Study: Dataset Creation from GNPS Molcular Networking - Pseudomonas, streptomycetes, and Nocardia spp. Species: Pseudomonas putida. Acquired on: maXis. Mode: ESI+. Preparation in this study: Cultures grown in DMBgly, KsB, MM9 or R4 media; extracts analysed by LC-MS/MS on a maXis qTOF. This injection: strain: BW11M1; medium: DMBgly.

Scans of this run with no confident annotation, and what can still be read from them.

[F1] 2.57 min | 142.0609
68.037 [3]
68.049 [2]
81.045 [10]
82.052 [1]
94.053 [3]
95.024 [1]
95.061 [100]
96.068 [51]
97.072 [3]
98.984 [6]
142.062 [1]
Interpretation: Likely formula C5H7N3O2 ([M+H]+, ion C5H8N3O2+).

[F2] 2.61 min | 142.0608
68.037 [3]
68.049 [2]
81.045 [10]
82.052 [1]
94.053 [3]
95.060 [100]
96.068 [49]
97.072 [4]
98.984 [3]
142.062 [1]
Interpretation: Likely formula C5H7N3O2 ([M+H]+, ion C5H8N3O2+).

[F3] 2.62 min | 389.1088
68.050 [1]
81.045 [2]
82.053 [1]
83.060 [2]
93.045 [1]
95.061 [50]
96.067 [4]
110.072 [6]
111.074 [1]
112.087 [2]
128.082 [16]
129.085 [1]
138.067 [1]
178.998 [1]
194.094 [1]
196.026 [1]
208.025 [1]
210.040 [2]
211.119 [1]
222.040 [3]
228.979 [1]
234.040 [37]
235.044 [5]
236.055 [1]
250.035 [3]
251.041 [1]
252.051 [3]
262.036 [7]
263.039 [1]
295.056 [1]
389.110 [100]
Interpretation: Reads as metal adduct ion.

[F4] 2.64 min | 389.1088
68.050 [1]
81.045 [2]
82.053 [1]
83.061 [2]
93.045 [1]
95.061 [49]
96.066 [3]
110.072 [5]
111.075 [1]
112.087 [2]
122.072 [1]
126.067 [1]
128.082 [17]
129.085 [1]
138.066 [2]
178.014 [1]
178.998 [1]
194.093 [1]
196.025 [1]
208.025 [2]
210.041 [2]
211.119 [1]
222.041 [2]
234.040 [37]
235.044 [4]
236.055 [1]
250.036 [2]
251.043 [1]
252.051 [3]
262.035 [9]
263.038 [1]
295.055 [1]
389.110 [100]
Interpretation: Reads as metal adduct ion.

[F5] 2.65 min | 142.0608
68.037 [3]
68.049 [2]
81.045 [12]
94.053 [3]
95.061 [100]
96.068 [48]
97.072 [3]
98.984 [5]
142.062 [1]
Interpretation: Likely formula C5H7N3O2 ([M+H]+, ion C5H8N3O2+).

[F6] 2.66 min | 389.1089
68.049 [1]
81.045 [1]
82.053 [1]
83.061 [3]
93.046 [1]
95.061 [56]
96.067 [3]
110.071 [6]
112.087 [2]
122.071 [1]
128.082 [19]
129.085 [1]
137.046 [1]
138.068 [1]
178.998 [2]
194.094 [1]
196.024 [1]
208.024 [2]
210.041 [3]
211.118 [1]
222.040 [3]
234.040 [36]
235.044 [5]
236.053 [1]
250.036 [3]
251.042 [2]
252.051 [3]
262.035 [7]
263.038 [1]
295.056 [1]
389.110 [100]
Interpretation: Reads as metal adduct ion.

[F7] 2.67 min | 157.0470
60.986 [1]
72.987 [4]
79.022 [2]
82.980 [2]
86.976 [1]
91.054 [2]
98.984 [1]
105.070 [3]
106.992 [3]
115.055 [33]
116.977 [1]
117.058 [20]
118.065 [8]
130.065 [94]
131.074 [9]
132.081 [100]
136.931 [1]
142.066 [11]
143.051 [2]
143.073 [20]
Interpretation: No confident formula. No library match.

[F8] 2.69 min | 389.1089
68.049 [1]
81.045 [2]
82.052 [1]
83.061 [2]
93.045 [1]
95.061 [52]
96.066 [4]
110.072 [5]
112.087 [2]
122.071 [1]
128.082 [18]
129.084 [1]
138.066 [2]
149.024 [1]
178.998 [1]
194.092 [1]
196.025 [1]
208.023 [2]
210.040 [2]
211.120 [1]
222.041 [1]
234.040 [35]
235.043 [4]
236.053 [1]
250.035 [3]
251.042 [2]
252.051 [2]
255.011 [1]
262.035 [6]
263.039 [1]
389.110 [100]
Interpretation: Reads as metal adduct ion.

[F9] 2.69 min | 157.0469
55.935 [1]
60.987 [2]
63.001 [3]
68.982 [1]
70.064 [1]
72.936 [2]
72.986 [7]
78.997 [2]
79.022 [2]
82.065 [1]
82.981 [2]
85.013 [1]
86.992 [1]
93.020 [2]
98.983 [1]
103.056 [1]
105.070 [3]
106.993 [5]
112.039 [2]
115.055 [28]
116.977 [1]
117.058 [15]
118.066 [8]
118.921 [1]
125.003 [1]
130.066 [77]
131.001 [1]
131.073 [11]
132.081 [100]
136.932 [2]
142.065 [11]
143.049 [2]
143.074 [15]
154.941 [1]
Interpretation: No confident formula. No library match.

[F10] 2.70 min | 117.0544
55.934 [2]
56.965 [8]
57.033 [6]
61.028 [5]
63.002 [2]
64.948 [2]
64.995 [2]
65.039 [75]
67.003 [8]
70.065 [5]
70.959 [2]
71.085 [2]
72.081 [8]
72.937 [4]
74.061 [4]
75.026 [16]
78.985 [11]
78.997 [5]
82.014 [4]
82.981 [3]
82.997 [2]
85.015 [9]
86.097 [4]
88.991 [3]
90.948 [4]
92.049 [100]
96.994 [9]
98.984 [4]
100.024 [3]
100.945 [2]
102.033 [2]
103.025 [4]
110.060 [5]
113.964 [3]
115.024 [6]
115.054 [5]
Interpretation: Tentative composition C5H9O3+. This spectrum alone may not be enough to confirm it. Much of the strong signal is not assigned to this ion.

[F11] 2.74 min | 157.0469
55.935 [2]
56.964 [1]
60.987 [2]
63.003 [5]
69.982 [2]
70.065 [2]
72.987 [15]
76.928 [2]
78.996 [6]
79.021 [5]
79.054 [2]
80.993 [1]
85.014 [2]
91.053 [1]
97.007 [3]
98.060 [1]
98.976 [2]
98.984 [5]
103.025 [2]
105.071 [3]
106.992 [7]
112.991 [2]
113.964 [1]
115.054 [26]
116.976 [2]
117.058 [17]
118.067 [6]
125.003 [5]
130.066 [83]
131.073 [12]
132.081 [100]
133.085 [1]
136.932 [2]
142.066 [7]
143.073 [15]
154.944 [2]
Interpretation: No confident formula. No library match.

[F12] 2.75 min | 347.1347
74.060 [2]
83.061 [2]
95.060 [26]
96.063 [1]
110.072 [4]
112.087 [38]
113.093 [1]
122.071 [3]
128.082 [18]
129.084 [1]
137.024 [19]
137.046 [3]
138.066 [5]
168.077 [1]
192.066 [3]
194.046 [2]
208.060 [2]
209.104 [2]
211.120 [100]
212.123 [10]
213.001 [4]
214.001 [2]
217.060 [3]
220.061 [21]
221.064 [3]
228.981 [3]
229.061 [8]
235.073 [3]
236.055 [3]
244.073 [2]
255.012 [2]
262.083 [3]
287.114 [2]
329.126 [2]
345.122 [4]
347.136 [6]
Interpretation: Likely formula C16H18N4O5 ([M+H]+, ion C16H19N4O5+). Likely class: Carboxylic acids and derivatives.
Chance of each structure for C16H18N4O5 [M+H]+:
  CC1OC(c2cccc(O)c2O)=NC1C(=O)N(O)CCc1c[nH]cn1 0.30
  OPV, CC1ON(CCc2cnc[nH]2)C(=O)C1NC(=O)c1cccc(O)c1O 0.23
  other 0.47

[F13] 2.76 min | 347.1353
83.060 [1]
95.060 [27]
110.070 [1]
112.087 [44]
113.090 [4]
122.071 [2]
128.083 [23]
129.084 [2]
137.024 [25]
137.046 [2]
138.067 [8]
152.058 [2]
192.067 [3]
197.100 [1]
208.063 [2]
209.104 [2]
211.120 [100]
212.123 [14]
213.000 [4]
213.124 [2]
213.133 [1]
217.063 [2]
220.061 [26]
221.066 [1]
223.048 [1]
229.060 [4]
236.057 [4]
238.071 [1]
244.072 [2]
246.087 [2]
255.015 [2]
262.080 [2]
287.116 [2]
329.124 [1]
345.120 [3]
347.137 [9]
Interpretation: Fragments: 211.120 C9H15N4O2+, 112.087 C5H10N3+, 95.060 C5H7N2+. Likely formula C16H18N4O5 ([M+H]+, ion C16H19N4O5+). Likely class: Carboxylic acids and derivatives.
Chance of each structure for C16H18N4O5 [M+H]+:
  CC1OC(c2cccc(O)c2O)=NC1C(=O)N(O)CCc1c[nH]cn1 0.30
  OPV, CC1ON(CCc2cnc[nH]2)C(=O)C1NC(=O)c1cccc(O)c1O 0.23
  other 0.47

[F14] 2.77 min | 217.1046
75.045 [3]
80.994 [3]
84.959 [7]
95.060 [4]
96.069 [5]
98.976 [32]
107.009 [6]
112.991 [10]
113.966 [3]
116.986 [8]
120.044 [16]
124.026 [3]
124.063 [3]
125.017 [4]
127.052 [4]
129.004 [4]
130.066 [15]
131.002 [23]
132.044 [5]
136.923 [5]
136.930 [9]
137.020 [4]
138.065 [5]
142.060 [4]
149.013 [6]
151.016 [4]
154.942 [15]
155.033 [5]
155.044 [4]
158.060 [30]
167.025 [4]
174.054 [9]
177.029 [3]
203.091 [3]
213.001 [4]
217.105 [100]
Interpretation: By mass alone: 95.060 C5H7N2+. No confident formula. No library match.

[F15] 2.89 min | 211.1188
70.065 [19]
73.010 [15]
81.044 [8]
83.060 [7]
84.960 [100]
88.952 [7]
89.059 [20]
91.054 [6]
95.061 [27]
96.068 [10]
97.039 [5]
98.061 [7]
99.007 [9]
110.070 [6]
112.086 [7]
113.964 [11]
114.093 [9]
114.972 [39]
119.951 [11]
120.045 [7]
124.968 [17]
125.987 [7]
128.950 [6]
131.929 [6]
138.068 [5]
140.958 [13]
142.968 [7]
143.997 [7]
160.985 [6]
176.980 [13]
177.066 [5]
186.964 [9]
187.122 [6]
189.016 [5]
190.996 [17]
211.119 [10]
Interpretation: Tentative composition C9H15N4O2+. This spectrum alone may not be enough to confirm it. Much of the strong signal is not assigned to this ion.

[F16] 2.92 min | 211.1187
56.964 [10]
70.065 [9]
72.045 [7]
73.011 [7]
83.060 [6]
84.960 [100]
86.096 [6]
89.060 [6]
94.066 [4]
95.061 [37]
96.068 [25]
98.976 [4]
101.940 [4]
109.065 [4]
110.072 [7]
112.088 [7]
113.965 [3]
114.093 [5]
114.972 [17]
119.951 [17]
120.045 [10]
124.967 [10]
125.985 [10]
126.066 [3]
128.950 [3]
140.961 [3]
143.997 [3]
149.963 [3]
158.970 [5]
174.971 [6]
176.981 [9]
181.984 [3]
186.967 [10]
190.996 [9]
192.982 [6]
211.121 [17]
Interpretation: By mass alone: 95.061 C5H7N2+, 89.060 C4H9O2+, 86.096 C5H12N+, 72.045 C3H6NO+, 70.065 C4H8N+. No confident formula. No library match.
